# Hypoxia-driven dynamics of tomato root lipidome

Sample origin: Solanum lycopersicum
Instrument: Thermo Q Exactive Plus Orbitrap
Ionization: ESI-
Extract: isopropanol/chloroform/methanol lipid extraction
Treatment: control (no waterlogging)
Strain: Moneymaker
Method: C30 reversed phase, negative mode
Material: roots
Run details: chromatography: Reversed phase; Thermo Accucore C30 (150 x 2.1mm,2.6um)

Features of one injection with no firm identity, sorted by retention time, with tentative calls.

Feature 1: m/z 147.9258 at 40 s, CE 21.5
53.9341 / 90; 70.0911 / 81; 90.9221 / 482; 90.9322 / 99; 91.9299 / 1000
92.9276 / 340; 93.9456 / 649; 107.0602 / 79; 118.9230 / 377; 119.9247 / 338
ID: Likely inorganic or metal-containing ion. Estimated probability 0.80. The spectrum may be mixed.

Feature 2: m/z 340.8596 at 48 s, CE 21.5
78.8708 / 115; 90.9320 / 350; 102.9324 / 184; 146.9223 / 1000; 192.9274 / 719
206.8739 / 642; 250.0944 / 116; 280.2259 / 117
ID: Likely inorganic or metal-containing ion. Estimated probability 0.80.

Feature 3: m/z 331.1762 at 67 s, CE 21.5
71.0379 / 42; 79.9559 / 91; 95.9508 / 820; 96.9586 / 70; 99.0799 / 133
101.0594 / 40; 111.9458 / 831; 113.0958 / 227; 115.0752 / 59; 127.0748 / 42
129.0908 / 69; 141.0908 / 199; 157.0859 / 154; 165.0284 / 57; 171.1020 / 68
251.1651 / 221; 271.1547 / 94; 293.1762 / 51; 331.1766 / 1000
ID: Best ion formula, uncertain: C16H27O7-. This ion alone may not settle the call. The spectrum may be mixed.

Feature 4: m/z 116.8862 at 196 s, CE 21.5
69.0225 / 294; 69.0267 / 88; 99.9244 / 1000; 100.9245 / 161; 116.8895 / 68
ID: Likely inorganic or metal-containing ion. Estimated probability 0.65. The spectrum may be mixed.

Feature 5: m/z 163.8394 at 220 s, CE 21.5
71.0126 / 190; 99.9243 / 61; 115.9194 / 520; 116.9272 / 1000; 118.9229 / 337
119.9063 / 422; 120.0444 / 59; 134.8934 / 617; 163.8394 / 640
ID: Likely inorganic or metal-containing ion. Estimated probability 0.80. The spectrum may be mixed.

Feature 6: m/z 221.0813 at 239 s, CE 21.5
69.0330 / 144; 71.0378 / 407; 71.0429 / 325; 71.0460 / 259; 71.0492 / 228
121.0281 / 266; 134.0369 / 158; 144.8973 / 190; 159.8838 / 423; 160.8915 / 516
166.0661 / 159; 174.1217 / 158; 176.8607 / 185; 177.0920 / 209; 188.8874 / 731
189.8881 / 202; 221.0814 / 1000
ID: Best ion formula, uncertain: C12H13O4-. The spectrum may be mixed.

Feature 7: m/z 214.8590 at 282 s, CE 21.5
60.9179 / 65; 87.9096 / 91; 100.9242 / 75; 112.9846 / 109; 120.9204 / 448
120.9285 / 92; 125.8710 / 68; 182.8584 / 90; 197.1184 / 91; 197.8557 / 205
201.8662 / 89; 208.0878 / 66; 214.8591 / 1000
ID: Likely inorganic or metal-containing ion. Estimated probability 0.80. The spectrum may be mixed.

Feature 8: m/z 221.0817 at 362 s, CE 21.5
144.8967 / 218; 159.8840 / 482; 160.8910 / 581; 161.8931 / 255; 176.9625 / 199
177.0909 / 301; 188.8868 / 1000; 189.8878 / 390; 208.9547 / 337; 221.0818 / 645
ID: Best ion formula, uncertain: C12H13O4-.

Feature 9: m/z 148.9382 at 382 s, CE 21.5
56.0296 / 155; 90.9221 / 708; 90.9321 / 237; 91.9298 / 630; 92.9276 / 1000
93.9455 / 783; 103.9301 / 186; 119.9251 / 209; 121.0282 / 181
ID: Likely inorganic or metal-containing ion. Estimated probability 0.80. The spectrum may be mixed.

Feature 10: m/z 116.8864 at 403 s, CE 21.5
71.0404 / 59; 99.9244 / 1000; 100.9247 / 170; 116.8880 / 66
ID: Likely inorganic or metal-containing ion. This scan alone may not settle the call. Estimated probability 0.78. The spectrum may be mixed.

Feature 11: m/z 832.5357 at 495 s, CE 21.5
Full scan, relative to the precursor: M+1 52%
255.2324 / 173 C16H31O2-; 291.1967 / 59 C18H27O3-; 309.2075 / 295 C18H29O4-; 323.2245 / 63; 480.3102 / 68 C23H47NO7P-
772.5146 / 1000 C41H75NO10P- (C2H4O2 lost); 786.5269 / 84 C42H77NO10P- (CH2O2 lost)
ID: Tentatively the lipid PC 34:3;O2 (C42H78NO10P, [M+HCOO]-). Estimated probability 0.78.

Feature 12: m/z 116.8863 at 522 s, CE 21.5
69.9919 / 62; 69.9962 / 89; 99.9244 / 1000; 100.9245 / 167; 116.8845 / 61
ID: Likely inorganic or metal-containing ion. Estimated probability 0.65. The spectrum may be mixed.

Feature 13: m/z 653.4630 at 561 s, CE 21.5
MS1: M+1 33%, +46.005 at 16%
111.0799 / 76; 125.0959 / 1000; 149.1600 / 52; 171.1021 / 302 C9H15O3-; 187.0969 / 219 C9H15O4-
243.1235 / 269 C12H19O5-; 255.2338 / 321 C16H31O2-; 256.7580 / 61; 261.1341 / 156 C12H21O6-; 269.2486 / 63 C17H33O2-
415.2338 / 400 C21H35O8-; 453.7961 / 66; 499.3643 / 905 C28H51O7-; 504.5270 / 57; 513.3799 / 83 C29H53O7-
514.8897 / 63; 565.9521 / 77; 653.4614 / 474 C37H65O9- (precursor)
ID: The ion is C37H65O9-. Class: Glycerolipids. Estimated probability 1.00.

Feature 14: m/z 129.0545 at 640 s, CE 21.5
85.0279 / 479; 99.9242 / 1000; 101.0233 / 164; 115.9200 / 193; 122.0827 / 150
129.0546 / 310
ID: Not annotated. The spectrum may be mixed.

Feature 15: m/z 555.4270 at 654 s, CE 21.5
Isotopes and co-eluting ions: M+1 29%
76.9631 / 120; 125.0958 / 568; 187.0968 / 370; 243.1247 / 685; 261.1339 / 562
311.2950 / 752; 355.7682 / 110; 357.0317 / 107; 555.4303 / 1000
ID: Formula candidates: C26H60N4O6P- 0.32.

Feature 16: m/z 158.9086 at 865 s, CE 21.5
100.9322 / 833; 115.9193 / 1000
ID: Likely inorganic or metal-containing ion. Estimated probability 0.80. The spectrum may be mixed.
